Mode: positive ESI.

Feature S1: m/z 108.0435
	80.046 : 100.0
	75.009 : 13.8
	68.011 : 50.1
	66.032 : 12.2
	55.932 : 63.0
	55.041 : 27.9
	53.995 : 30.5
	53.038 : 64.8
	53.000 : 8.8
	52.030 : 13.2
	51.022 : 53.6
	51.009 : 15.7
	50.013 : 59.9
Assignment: C6H6NO+; most likely C6H5NO as [M+H]+. No structure assigned. Elutes at 0.5 min.
Peaks:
- 51.022 C4H3+ (loss of C2H3NO)
- 53.038 C4H5+ (loss of C2HNO)
- 68.011 C3H2NO+ (loss of C3H4)
Candidates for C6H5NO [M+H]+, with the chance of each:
- 4% 5-methylidenepyridin-2-one, C=C1C=CC(=O)N=C1
- 3% Pyridine-3-carbaldehyde, O=Cc1cccnc1
- 3% 3-methylidenepyridin-2-one, C=C1C=CC=NC1=O
- 90% not listed

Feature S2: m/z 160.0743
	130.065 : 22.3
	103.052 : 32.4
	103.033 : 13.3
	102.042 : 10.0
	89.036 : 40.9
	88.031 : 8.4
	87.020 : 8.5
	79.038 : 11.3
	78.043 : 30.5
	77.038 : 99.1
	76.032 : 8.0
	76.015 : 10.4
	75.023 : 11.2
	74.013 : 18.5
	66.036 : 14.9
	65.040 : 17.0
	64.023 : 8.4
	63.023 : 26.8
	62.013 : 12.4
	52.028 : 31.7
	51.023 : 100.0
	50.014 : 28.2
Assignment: C10H10NO+; most likely C10H9NO as [M+H]+. No structure assigned. A better scan would help confirm this. Elutes at 0.5 min.
Peaks:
- 51.023 C4H3+
- 63.023 C5H3+ (loss of C5H7NO)
- 77.038 C6H5+ (loss of C4H5NO)
- 103.052 C8H7+ (loss of C2H3NO)
- 130.065 C9H8N+ (loss of CH2O)
Candidates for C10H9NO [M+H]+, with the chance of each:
- 9% 2-Quinolinylmethanol, OCc1ccc2ccccc2n1
- 5% 3-methyl-quinolin-2-ol, Cc1cc2ccccc2nc1O
- 3% quinolin-4-ylmethanol, OCc1ccnc2ccccc12
- 83% not listed

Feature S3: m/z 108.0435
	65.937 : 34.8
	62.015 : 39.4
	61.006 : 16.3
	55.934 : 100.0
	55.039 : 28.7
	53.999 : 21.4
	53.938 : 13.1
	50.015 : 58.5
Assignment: Ion formula C6H6NO+; adduct and structure open. A better scan would help confirm this. Much of the strong signal is not assigned to this ion. Elutes at 0.4 min.

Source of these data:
Sample origin: Antarctic bacteria
MS platform: Agilent QTOF
This injection: medium: M2
Study: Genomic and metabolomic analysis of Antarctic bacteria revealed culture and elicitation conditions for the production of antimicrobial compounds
